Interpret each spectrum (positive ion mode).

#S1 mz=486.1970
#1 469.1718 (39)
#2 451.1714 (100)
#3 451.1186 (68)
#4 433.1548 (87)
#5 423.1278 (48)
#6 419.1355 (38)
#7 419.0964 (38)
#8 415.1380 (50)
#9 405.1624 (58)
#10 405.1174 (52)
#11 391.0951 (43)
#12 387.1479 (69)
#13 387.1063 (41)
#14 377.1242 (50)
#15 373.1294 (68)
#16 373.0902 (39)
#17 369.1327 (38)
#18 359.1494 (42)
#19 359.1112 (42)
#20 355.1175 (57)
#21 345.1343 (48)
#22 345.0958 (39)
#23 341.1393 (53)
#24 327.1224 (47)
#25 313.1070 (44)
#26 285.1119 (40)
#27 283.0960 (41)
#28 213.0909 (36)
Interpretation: Fragments: 373.1294 C20H21O7+, 355.1175 C20H19O6+, 341.1393 C20H21O5+. Composition C22H32NO11+; not identified further. Observed at 255 s.

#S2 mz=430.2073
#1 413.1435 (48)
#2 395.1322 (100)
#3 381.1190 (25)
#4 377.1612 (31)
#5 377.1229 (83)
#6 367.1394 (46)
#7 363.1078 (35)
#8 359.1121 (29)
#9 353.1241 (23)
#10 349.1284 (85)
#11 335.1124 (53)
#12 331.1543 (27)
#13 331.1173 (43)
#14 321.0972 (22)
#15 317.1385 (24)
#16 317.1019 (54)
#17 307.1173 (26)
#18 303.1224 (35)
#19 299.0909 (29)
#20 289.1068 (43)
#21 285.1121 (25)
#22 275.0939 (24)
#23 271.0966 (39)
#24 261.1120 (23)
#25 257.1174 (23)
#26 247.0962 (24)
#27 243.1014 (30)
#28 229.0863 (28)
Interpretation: Fragment formulas: 367.1394 C18H23O8+, 349.1284 C18H21O7+, 335.1124 C17H19O7+, 317.1019 C17H17O6+. Likely formula C20H28O9 ([M+NH4]+, ion C20H32NO9+). Observed at 256 s.

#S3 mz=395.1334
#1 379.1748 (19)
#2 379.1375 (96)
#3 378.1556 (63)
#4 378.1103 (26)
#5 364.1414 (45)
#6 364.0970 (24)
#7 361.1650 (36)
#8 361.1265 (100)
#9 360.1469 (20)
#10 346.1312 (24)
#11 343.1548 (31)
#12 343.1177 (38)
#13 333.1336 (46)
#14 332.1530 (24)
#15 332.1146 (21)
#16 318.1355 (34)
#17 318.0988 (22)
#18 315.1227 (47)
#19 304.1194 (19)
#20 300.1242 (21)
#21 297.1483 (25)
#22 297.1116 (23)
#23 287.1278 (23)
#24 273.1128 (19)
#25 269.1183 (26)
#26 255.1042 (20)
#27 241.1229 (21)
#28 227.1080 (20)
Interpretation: Composition C19H23O9+; not identified further. This scan alone may not settle the call. Observed at 258 s.

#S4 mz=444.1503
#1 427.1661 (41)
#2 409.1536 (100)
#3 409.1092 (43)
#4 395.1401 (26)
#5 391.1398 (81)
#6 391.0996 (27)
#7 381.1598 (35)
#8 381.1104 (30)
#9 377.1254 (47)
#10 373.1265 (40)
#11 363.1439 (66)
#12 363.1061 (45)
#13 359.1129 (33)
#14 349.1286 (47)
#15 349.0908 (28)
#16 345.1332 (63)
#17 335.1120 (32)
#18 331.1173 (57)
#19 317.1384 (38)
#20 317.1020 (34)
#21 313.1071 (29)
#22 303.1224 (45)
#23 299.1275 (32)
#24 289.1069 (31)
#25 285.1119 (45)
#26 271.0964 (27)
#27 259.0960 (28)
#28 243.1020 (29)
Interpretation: Likely formula C19H22O11 ([M+NH4]+, ion C19H26NO11+). Observed at 259 s.

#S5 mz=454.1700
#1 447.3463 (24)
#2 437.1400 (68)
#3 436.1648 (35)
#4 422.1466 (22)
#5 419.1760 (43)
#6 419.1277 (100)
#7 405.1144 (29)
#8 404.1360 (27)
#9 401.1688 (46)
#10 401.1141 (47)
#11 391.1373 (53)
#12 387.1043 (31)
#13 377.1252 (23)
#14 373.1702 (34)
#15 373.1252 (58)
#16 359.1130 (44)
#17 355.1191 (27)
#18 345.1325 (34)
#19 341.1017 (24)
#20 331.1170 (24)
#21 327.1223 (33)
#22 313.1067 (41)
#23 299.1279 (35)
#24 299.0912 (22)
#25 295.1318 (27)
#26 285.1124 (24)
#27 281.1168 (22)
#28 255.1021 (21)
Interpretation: Composition C21H28NO10+; not identified further. This ion alone may not settle the call. Observed at 261 s.

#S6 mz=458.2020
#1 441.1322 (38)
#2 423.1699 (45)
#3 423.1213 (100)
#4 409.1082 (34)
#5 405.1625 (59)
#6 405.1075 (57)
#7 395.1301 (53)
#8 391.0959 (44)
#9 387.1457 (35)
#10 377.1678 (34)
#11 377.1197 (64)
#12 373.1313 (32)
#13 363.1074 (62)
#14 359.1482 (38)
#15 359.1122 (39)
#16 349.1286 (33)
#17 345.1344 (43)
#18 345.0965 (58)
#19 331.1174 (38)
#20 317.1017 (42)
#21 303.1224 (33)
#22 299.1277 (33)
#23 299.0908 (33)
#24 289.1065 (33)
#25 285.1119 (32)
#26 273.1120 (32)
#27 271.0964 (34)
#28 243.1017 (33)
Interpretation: Best ion formula, uncertain: C21H32NO10+. Observed at 262 s.

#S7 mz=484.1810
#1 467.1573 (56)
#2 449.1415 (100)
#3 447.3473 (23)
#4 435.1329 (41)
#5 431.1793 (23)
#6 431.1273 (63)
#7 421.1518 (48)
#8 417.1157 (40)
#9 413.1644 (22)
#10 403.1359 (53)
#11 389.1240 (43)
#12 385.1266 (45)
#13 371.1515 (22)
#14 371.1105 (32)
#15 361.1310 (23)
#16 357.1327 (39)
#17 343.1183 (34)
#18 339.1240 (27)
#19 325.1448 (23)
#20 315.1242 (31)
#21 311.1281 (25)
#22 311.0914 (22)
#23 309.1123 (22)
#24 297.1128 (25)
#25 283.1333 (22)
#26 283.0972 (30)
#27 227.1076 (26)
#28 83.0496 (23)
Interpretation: Peaks explained: 389.1240 C20H21O8+, 385.1266 C21H21O7+. Composition C22H30NO11+; not identified further. Observed at 264 s.

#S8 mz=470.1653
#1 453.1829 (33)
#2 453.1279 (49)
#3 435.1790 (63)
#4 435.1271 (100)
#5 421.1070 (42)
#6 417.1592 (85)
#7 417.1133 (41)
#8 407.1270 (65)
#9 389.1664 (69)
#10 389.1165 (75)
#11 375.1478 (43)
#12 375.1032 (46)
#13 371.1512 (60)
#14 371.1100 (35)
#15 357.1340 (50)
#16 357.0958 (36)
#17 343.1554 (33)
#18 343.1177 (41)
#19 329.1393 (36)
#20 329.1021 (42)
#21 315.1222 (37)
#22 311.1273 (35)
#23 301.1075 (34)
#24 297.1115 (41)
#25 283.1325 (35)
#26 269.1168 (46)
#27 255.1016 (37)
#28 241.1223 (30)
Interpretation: Best ion formula, uncertain: C21H28NO11+. This ion alone may not settle the call. Observed at 266 s.

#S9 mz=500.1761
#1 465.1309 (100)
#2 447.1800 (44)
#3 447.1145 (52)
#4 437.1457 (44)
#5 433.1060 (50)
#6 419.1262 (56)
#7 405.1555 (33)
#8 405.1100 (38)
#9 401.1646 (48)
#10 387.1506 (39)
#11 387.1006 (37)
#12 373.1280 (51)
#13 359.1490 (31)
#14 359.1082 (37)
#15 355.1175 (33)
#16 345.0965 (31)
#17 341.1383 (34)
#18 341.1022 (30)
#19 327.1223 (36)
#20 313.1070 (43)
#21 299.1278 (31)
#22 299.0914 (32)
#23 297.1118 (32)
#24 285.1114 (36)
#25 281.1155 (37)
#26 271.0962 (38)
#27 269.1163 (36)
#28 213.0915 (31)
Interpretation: Peaks explained: 437.1457 C21H25O10+, 373.1280 C20H21O7+, 327.1223 C19H19O5+, 285.1114 C17H17O4+, 271.0962 C16H15O4+, 269.1163 C17H17O3+. Likely formula C22H26O12 ([M+NH4]+, ion C22H30NO12+). Observed at 268 s.

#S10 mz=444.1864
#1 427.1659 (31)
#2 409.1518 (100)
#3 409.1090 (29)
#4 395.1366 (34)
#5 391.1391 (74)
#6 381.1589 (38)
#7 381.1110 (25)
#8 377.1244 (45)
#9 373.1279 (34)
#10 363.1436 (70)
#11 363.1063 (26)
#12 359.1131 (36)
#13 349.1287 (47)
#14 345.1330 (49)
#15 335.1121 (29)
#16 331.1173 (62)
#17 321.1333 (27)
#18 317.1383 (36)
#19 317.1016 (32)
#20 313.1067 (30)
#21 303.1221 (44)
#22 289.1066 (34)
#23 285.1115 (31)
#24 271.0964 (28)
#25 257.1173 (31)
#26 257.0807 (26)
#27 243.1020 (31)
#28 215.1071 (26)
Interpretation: Assigned ions: 391.1391 C20H23O8+, 377.1244 C19H21O8+, 363.1436 C19H23O7+, 349.1287 C18H21O7+, 345.1330 C19H21O6+, 331.1173 C18H19O6+. Likely formula C20H26O10 ([M+NH4]+, ion C20H30NO10+). Observed at 276 s.

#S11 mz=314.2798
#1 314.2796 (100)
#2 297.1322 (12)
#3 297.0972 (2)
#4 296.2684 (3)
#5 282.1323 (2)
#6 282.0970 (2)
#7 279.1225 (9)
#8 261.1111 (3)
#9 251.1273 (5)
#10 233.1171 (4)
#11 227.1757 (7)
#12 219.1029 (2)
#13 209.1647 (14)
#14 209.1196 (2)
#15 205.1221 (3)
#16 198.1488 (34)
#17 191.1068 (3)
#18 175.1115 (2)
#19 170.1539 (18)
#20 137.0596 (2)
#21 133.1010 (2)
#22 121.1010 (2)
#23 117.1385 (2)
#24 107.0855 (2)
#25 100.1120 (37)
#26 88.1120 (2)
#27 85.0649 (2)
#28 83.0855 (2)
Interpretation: Likely formula C17H35N3O2 ([M+H]+, ion C17H36N3O2+). Observed at 278 s.
Possible structures for C17H35N3O2 [M+H]+ (probability): CCCCCNC(=O)CCCCC(=O)NCCCCCCN (in silico) 0.16; none of these 0.84

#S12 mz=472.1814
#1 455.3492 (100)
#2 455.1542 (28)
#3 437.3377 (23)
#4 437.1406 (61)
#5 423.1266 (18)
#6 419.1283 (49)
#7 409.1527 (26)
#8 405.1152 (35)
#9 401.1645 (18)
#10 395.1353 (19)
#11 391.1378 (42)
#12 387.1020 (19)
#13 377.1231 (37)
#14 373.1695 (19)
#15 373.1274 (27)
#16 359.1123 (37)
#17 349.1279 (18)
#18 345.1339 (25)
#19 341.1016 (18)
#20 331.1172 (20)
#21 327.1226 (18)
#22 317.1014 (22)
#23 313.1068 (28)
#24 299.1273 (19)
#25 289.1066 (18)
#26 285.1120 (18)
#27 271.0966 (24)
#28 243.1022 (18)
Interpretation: Fragment formulas: 391.1378 C20H23O8+, 377.1231 C19H21O8+. Likely formula C21H26O11 ([M+NH4]+, ion C21H30NO11+). Observed at 278 s.

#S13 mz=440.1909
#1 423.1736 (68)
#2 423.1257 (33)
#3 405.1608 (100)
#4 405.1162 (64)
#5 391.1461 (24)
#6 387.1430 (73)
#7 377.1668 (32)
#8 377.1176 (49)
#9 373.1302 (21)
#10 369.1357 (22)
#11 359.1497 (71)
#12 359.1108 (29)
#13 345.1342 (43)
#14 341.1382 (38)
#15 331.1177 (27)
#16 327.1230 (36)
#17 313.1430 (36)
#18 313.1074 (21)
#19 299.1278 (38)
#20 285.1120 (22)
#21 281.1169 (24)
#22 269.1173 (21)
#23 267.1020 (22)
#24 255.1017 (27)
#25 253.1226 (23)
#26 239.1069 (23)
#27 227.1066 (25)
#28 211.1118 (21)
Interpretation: Assigned ions: 387.1430 C21H23O7+, 359.1497 C20H23O6+, 345.1342 C19H21O6+. Composition C21H30NO9+; not identified further. Observed at 279 s.

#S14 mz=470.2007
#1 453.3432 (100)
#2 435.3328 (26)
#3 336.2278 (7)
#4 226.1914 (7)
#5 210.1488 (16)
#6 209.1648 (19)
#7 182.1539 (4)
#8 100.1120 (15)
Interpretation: Best ion formula, uncertain: C22H32NO10+. This scan alone may not settle the call. Some main peaks are unassigned, so the spectrum may be mixed. Observed at 280 s.

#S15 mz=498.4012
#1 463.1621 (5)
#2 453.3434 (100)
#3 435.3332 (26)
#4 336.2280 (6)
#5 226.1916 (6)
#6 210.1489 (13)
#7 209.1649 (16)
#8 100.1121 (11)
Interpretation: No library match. Formula: undetermined. Precursor loses C2H7N to 453.3434. Low-mass fragments fit 100.1121 C6H14N+. Observed at 281 s.

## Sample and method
Source given for the study: environmental samples
Instrument: Q Exactive
Preparation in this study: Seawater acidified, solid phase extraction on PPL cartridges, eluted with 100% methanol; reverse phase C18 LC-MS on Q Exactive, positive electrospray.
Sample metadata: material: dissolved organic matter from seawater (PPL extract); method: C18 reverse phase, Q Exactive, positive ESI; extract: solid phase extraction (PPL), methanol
Dataset: Lab ETNP 2017 and 2018
MassIVE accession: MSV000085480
